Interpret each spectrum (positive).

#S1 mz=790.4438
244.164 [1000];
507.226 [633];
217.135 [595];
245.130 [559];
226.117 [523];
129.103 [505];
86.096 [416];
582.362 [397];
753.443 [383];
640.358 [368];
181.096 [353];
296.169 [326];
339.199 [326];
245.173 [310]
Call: Low-mass fragments fit 86.096 C5H12N+. Commonly read as 86.096 (leucine or isoleucine immonium), though other structures fit. Retention 4.0 min.

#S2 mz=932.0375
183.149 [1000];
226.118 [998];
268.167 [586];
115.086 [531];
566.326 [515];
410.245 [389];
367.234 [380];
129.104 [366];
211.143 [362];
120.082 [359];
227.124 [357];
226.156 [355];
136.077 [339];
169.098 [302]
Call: Low-mass fragments fit 115.086 C5H11N2O+. Retention 4.7 min.

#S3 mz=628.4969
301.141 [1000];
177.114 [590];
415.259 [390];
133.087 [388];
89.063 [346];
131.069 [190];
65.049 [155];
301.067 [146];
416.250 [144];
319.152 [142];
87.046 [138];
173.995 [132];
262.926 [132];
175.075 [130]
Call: Ion formula probably C32H70NO10+. Retention 8.0 min.

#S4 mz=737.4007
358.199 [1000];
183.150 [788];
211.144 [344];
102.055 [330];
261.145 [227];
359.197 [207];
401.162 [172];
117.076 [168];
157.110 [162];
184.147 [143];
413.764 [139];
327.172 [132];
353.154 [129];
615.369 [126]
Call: Low-mass fragments fit 102.055 C4H8NO2+. Retention 3.4 min.

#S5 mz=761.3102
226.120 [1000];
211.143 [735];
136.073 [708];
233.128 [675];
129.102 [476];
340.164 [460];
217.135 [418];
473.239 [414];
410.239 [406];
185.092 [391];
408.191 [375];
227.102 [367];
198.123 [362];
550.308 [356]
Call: No annotation. Retention 4.6 min.

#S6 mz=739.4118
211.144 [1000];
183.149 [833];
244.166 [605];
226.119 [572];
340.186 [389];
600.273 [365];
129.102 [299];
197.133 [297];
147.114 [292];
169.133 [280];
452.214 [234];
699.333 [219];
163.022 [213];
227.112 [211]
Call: Not annotated. Retention 3.7 min.

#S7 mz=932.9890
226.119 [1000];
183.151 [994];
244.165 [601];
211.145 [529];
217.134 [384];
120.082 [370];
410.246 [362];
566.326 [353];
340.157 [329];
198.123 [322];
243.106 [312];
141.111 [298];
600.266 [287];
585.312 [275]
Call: Low-mass fragments fit 120.082 C8H10N+. Commonly read as 120.082 (phenylalanine immonium), though other structures fit. Retention 4.8 min.

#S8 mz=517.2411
257.211 [1000] C15H29O3+;
155.013 [199];
183.173 [151] C12H23O+;
258.213 [126];
120.100 [115];
386.988 [115];
337.180 [110] C15H30O6P+;
357.054 [110];
127.022 [107];
119.085 [104] C9H11+;
484.347 [104];
399.205 [102] C20H31O8+;
151.006 [101];
181.080 [101]
Call: Tentatively the lipid LPI 12:0 (C21H41O12P, [M+H]+). Retention 5.2 min.

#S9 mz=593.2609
308.126 [1000];
309.127 [347];
326.145 [118];
139.021 [113];
233.124 [103];
307.152 [98];
437.199 [95];
521.855 [95];
307.748 [94];
486.962 [93];
325.126 [88] C23H17O2+;
482.113 [88];
310.141 [87];
329.965 [87]
Call: [2M+Na]+ of C17H19NO3, probably Piperine, O=C(C=CC=Cc1ccc2c(c1)OCO2)N1CCCCC1. Class: Benzodioxoles. This ion alone may not settle the call. Retention 5.7 min.

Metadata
Source: Homo sapiens
Mass spectrometer: maXis
Method: RPLC positive mode, maXis impact HD
Material: breast milk
Dataset: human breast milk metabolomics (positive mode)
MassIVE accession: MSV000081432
